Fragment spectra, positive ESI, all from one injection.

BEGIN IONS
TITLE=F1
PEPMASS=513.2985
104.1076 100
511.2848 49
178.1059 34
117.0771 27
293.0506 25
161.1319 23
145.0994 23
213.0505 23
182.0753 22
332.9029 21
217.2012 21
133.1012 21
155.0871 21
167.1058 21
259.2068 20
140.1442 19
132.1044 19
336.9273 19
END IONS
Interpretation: Ion formula probably C27H43O9+. What was isolated is the M+2 isotope of that ion. It comes off at 5.8 min.

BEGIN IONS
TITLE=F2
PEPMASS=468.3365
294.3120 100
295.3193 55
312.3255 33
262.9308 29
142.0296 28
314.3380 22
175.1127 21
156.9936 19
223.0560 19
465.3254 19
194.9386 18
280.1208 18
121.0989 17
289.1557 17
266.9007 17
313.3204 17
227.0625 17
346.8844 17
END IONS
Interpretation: Ion formula probably C23H49NO6P+. What was isolated is the M+2 isotope of that ion. It comes off at 6.9 min.

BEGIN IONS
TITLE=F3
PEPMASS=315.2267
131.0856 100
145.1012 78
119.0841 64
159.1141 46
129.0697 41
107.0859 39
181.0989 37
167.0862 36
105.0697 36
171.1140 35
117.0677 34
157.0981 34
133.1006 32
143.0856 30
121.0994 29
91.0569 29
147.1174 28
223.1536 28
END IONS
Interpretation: Ion formula probably C19H32NaO2+. It comes off at 7.1 min.
Peak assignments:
105.0697 = C8H9+
107.0859 = C8H11+
129.0697 = C10H9+
131.0856 = C10H11+
143.0856 = C11H11+
145.1012 = C11H13+
147.1174 = C11H15+

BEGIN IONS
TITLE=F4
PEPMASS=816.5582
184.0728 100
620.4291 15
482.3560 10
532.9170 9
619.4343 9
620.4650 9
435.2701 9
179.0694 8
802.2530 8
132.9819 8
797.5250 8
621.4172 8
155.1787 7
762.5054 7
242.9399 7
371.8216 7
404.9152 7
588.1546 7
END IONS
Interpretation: Ion formula probably C47H79NO8P+. It comes off at 7.7 min.
Peak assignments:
155.1787 = C11H23+
179.0694 = C10H11O3+
184.0728 = C5H15NO4P+
762.5054 = C43H73NO8P+

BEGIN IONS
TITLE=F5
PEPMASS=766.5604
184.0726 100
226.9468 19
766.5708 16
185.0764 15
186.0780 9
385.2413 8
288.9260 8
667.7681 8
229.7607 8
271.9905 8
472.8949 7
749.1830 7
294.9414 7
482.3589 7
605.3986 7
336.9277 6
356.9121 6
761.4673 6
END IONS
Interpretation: Tentatively the lipid PC 32:0;O2 (C40H80NO10P, [M+H]+). It comes off at 8.7 min.
Peak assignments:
184.0726 = C5H15NO4P+
482.3589 = C24H53NO6P+

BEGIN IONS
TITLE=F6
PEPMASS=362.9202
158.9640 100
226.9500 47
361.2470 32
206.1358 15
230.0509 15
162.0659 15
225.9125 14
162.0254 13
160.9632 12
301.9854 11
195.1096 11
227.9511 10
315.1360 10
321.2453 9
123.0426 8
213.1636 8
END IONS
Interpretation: Reads as inorganic or metal-containing ion. A better scan would help confirm this. It comes off at 8.8 min.

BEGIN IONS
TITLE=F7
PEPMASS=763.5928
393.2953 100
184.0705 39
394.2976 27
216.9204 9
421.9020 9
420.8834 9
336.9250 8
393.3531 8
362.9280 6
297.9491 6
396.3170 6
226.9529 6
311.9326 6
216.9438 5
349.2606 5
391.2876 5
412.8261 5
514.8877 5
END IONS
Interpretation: Ion formula probably C41H84N2O8P+. It comes off at 9.2 min.

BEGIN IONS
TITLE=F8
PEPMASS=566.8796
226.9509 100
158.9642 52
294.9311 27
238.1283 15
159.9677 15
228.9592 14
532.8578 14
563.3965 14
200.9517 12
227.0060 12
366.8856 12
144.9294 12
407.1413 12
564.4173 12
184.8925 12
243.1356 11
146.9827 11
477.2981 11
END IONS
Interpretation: Reads as inorganic or metal-containing ion. A better scan would help confirm this. It comes off at 9.3 min.

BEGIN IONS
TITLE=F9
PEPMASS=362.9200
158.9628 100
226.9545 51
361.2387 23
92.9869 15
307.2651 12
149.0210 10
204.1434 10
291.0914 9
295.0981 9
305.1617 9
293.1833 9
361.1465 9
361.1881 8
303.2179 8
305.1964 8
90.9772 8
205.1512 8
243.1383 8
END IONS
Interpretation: Reads as inorganic or metal-containing ion. A better scan would help confirm this. It comes off at 9.3 min.

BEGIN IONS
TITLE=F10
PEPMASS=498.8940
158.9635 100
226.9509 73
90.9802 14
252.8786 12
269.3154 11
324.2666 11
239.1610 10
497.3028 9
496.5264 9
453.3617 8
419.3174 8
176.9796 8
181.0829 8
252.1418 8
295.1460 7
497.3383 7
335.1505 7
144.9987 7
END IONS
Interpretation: Reads as inorganic or metal-containing ion. A better scan would help confirm this. It comes off at 9.4 min.

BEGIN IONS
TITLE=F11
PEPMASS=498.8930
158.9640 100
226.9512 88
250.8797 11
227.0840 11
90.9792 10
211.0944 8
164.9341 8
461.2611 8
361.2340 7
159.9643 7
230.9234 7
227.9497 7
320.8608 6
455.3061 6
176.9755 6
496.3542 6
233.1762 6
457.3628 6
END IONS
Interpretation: Reads as inorganic or metal-containing ion. It comes off at 9.8 min.

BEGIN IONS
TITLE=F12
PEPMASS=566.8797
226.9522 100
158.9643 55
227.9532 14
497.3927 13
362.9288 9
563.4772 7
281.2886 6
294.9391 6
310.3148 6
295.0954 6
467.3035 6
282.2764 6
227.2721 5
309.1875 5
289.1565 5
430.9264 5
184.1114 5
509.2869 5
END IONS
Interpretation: Reads as inorganic or metal-containing ion. It comes off at 9.8 min.

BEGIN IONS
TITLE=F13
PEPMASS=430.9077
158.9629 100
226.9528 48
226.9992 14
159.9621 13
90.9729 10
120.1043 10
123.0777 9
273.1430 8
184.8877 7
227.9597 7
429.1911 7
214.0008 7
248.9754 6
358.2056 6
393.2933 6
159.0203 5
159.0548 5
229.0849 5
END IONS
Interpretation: Reads as inorganic or metal-containing ion. It comes off at 9.9 min.

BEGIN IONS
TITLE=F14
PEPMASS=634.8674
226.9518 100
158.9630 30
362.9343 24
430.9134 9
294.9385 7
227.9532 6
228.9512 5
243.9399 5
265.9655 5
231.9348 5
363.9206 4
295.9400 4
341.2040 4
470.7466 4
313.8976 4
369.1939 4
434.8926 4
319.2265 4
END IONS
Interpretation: Reads as inorganic or metal-containing ion. It comes off at 10.0 min.

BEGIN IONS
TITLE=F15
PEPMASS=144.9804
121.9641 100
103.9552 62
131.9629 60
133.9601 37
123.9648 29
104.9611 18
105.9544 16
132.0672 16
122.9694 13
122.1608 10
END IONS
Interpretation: Reads as inorganic or metal-containing ion. It comes off at 10.2 min.

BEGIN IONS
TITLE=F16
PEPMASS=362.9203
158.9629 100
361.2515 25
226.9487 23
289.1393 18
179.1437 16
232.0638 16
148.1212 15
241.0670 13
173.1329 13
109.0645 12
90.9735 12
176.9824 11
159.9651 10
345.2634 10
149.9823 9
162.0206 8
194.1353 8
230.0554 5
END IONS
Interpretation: Reads as inorganic or metal-containing ion. A better scan would help confirm this. It comes off at 10.4 min.

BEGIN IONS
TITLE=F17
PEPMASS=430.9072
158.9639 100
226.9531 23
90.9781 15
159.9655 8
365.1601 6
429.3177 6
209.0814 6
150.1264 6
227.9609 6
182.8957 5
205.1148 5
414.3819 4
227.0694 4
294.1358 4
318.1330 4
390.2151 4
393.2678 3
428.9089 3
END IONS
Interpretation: Reads as inorganic or metal-containing ion. It comes off at 10.5 min.

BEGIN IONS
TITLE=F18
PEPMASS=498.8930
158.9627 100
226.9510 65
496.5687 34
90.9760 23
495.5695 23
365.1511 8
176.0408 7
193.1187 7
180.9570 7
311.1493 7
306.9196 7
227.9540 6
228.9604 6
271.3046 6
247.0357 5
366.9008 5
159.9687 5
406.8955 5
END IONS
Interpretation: Reads as inorganic or metal-containing ion. It comes off at 10.5 min.

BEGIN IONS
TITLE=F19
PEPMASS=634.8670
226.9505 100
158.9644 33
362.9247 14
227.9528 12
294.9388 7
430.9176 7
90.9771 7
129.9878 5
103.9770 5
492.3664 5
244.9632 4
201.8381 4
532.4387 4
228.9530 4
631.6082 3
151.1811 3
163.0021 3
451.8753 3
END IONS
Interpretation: Reads as inorganic or metal-containing ion. It comes off at 10.5 min.

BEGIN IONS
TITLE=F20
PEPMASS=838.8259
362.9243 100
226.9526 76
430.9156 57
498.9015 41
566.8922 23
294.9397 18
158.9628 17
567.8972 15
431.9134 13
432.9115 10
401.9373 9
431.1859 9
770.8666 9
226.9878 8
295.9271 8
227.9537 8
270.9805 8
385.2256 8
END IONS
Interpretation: Likely salt cluster ion: C9H8O17F12P2Na7+. A better scan would help confirm this. It comes off at 10.6 min.

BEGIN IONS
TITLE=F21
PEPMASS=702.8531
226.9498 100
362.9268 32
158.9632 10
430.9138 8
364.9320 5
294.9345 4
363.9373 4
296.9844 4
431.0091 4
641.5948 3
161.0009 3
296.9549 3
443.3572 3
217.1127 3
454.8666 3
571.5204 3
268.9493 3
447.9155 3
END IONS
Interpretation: Likely salt cluster ion: C7H14O21P2Na9+. It comes off at 10.9 min.

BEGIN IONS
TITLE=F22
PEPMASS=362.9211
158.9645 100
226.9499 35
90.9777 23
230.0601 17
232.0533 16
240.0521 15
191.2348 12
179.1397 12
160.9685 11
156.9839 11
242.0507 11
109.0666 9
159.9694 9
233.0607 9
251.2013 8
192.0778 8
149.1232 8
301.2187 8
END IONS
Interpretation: Reads as inorganic or metal-containing ion. A better scan would help confirm this. It comes off at 11.0 min.

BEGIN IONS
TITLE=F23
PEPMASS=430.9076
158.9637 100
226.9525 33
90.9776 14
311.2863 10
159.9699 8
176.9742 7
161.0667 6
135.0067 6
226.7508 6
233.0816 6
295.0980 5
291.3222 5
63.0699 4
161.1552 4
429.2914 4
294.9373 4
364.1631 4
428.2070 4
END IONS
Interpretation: Reads as inorganic or metal-containing ion. It comes off at 11.0 min.

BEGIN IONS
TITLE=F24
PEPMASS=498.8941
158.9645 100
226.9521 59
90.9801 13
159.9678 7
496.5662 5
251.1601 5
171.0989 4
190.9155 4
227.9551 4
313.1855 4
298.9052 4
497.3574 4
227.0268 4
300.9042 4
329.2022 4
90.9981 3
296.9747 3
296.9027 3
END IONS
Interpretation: Reads as inorganic or metal-containing ion. It comes off at 11.1 min.

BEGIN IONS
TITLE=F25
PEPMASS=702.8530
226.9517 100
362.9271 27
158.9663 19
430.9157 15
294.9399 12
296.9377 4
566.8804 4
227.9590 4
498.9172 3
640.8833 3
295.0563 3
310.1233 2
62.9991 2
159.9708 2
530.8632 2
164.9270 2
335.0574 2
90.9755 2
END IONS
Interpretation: Likely salt cluster ion: C7H9N2O21Na9K+. It comes off at 11.5 min.

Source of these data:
Organism or sample type: Acropora yongei
Mass spectrometer: maXis
Method: C18 UPLC, positive ESI, maXis Q-TOF
Extract: 70% methanol
Material: coral tissue extract
Project: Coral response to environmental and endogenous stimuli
